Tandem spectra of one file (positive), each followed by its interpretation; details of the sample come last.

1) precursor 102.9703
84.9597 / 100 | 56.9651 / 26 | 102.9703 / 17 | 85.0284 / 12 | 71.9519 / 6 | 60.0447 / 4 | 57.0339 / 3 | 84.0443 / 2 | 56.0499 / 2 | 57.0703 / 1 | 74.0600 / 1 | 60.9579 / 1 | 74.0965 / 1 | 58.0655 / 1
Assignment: Losses from the precursor: H2O to 84.9597, CH2O2 to 56.9651. RT 73 s.

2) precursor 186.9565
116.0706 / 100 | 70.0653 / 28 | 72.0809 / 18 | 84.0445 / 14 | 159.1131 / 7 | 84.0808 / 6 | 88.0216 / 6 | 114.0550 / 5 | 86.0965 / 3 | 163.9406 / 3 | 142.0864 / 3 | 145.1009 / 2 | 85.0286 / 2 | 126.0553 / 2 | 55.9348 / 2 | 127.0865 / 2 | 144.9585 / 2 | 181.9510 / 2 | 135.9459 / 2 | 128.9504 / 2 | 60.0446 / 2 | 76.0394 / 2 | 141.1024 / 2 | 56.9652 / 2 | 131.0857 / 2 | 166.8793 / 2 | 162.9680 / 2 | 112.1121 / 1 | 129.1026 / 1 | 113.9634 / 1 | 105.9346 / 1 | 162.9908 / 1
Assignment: Likely inorganic or metal-containing ion. This scan alone may not settle the call. RT 74 s.

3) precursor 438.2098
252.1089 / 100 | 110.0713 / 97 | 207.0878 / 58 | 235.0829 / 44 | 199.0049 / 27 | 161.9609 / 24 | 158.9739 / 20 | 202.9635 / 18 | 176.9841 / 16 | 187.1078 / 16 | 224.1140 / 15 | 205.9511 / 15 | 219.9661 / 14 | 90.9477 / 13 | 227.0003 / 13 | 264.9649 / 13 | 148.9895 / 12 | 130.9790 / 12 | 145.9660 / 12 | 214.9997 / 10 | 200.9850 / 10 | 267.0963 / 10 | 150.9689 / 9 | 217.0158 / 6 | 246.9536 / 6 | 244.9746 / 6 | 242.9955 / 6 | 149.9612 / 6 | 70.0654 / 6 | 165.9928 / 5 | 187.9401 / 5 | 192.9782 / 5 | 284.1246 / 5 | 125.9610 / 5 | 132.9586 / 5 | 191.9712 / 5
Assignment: By mass alone: 110.0713 C5H8N3+, 70.0654 C4H8N+. RT 76 s.

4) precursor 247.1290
86.0964 / 100 C5H12N+ | 72.0809 / 77 C4H10N+ | 183.1129 / 25 C9H15N2O2+ (loss of CH2O2 + H2O) | 148.0604 / 21 C5H10NO4+ (loss of C5H9NO) | 118.0863 / 12 C5H12NO2+ | 84.0444 / 9 C4H6NO+ | 229.1183 / 8 C10H17N2O4+ (loss of H2O) | 133.0607 / 6 C4H9N2O3+ | 102.0549 / 5 C4H8NO2+ | 55.0546 / 4 | 130.0499 / 4 | 84.0808 / 3 | 87.0998 / 3 | 247.1326 / 2 | 188.0913 / 2 | 175.1187 / 1 | 211.1066 / 1
Assignment: [M+H]+ of C10H18N2O5; probably Val-Glu, CC(C)C(N)C(=O)NC(CCC(=O)O)C(=O)O or a near isomer. Likely class: Carboxylic acids and derivatives. RT 78 s.
Chance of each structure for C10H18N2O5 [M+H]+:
- Val-Glu, CC(C)C(N)C(=O)NC(CCC(=O)O)C(=O)O, p=72%
- none of these, p=28%

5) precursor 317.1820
86.0965 / 100 C5H12N+ | 133.0608 / 62 C4H9N2O3+ | 157.1337 / 44 C8H17N2O+ | 204.0979 / 31 C7H14N3O4+ | 187.0714 / 25 C7H11N2O4+ | 185.1285 / 17 C9H17N2O2+ | 87.0553 / 7 C3H7N2O+ | 72.0809 / 6 C4H10N+ | 129.1024 / 5 C6H13N2O+ | 84.0808 / 3 | 70.0653 / 3 | 69.0699 / 2 | 87.0998 / 2 | 158.1374 / 2 | 117.1022 / 2 | 86.0601 / 2 | 186.0877 / 2 | 131.1179 / 1 | 143.1178 / 1 | 147.1130 / 1 | 134.0638 / 1 | 205.1017 / 1 | 201.0871 / 1 | 200.1037 / 1 | 116.0344 / 1
Assignment: [M+H]+ of C13H24N4O5; a weak lead is Ile-Ala-Asn, CCC(C)C(N)C(=O)NC(C)C(=O)NC(CC(N)=O)C(=O)O or something close to it. Likely class: Polypeptides. RT 89 s.
Chance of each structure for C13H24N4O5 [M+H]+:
- Ile-Ala-Asn, CCC(C)C(N)C(=O)NC(C)C(=O)NC(CC(N)=O)C(=O)O, p=41%
- none of these, p=59%

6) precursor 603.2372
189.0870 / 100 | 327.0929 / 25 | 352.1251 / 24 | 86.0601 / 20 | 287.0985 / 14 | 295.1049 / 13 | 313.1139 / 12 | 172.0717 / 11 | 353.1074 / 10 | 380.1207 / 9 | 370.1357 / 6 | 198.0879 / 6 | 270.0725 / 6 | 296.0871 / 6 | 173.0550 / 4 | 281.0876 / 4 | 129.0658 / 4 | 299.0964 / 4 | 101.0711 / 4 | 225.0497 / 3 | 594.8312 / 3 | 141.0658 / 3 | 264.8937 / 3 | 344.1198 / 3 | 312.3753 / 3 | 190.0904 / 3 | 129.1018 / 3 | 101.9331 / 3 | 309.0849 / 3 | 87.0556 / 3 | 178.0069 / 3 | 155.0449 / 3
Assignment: By mass alone: 172.0717 C6H10N3O3+, 86.0601 C4H8NO+. RT 89 s.

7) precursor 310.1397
136.0757 / 100 C8H10NO+ | 147.0763 / 75 C5H11N2O3+ | 130.0500 / 41 C5H8NO3+ | 212.0638 / 22 | 147.0437 / 9 C9H7O2+ | 84.0444 / 7 C4H6NO+ | 84.0809 / 5 C5H10N+ | 266.1109 / 3 | 107.0491 / 3 | 310.1387 / 3 precursor | 72.0808 / 3 | 70.0653 / 3 | 276.0856 / 2 | 137.0801 / 2 | 181.0974 / 2 | 119.0495 / 2 | 91.0542 / 2 | 110.0711 / 2 | 130.0863 / 2 | 282.3139 / 2 | 172.9513 / 1 | 276.8181 / 1 | 98.0034 / 1 | 251.9120 / 1 | 86.0962 / 1 | 129.1023 / 1 | 74.0598 / 1
Assignment: [M+H]+ of C14H19N3O5; probably tyrosylglutamine, NC(=O)CCC(NC(=O)C(N)Cc1ccc(O)cc1)C(=O)O or a near isomer. Likely class: Carboxylic acids and derivatives. RT 89 s.
Chance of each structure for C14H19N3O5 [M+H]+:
- tyrosylglutamine, NC(=O)CCC(NC(=O)C(N)Cc1ccc(O)cc1)C(=O)O, p=76%
- none of these, p=24%

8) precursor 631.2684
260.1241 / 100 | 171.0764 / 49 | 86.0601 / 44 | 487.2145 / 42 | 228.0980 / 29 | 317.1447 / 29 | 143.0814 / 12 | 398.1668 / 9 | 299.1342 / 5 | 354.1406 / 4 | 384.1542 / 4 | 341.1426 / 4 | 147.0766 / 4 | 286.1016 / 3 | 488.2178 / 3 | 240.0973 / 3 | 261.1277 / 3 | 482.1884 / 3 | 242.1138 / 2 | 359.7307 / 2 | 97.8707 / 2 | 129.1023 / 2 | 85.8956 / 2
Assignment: By mass alone: 171.0764 C7H11N2O3+, 143.0814 C6H11N2O2+, 86.0601 C4H8NO+. RT 92 s.

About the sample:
Source given for the study: Mammalia
MS platform: Q Exactive
Sample: method: LC-MS/MS, Q Exactive, DDA; material: in vitro digested food; extract: 50% methanol
Study: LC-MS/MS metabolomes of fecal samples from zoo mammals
